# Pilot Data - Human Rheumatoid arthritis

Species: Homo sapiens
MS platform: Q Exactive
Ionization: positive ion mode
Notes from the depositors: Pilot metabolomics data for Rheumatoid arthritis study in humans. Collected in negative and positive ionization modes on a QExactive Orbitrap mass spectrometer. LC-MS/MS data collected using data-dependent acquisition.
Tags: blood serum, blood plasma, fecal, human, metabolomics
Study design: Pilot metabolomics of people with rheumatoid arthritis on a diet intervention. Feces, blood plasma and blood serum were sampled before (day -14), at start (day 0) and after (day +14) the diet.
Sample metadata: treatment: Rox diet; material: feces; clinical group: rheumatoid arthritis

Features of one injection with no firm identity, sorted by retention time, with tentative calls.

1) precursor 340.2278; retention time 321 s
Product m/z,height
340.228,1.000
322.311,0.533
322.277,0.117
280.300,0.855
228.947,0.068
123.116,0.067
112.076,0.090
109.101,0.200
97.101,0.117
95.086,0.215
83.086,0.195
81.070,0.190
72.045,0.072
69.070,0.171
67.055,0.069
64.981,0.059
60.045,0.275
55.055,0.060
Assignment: Small ions: 123.116 C9H15+, 112.076 C6H10NO+, 109.101 C8H13+, 97.101 C7H13+, 95.086 C7H11+, 83.086 C6H11+, 81.070 C6H9+, 72.045 C3H6NO+, 69.070 C5H9+, 67.055 C5H7+, 60.045 C2H6NO+, 55.055 C4H7+. Formula: undetermined. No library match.

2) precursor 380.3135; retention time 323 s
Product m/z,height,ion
380.314,1.000,precursor
156.159,0.057,
137.842,0.043,
102.055,0.281,C4H8NO2+
81.070,0.061,C6H9+
60.045,0.113,C2H6NO+
Assignment: Ion formula probably C23H42NO3+. This scan alone may not settle the call. (p = 0.67)

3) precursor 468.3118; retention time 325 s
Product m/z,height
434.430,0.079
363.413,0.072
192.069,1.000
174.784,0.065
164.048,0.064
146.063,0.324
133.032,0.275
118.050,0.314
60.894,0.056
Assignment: Small ions: 118.050 C4H8NO3+. Ranked ion formulas (unconfirmed): C26H46NO4S+, score 0.09. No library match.

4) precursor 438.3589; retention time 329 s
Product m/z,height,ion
413.327,0.026,
366.261,0.026,
355.182,0.027,
189.164,0.042,C14H21+
160.097,1.000,C7H14NO3+
132.101,0.103,C6H14NO2+
114.091,0.435,C6H12NO+
95.086,0.034,
86.096,0.037,
72.081,0.048,C4H10N+
66.062,0.020,
Assignment: Likely formula C26H47NO4 ([M+H]+, ion C26H48NO4+). Class: Carboxylic acids and derivatives. (p = 0.85)

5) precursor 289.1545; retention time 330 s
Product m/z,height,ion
289.155,1.000,precursor
271.243,0.047,
271.146,0.109,
261.161,0.052,C15H21N2O2+ loss of CO
229.134,0.828,C14H17N2O+ loss of C2H4O2
220.935,0.052,
212.106,0.039,
188.107,0.066,C12H14NO+
171.014,0.040,
166.086,0.056,C9H12NO2+
165.127,0.038,C11H17O+
152.070,0.083,C8H10NO2+
134.060,0.052,C8H8NO+
123.834,0.040,
95.086,0.059,C7H11+
90.977,0.286,
58.052,0.030,
51.064,0.031,
Assignment: Likely formula C16H20N2O3 ([M+H]+, ion C16H21N2O3+). (p = 0.80)

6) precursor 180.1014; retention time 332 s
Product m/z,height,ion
180.102,1.000,precursor
162.091,0.038,C10H12NO+ loss of H2O
156.975,0.031,
155.975,0.039,
139.988,0.023,
138.980,0.012,
138.091,0.125,C8H12NO+ loss of C2H2O
136.112,0.034,C9H14N+ loss of CO2
134.096,0.017,C9H12N+ loss of CH2O2
134.012,0.011,
121.089,0.076,C8H11N+•
120.081,0.102,C8H10N+ loss of C2H4O2
116.972,0.046,
116.002,0.027,
113.964,0.013,
110.097,0.015,C7H12N+ loss of C3H2O2
97.991,0.027,
56.965,0.064,
Assignment: Ion formula probably C10H14NO2+. Possibly formed in the source. (p = 0.69)

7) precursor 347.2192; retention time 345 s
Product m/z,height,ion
347.219,1.000,precursor
265.216,0.045,C17H29O2+ loss of C2H3NaO2
164.029,0.035,
125.021,0.204,C4H6NaO3+
123.877,0.033,
56.965,0.037,
Assignment: Ion formula probably C19H32NaO4+. (p = 0.88)
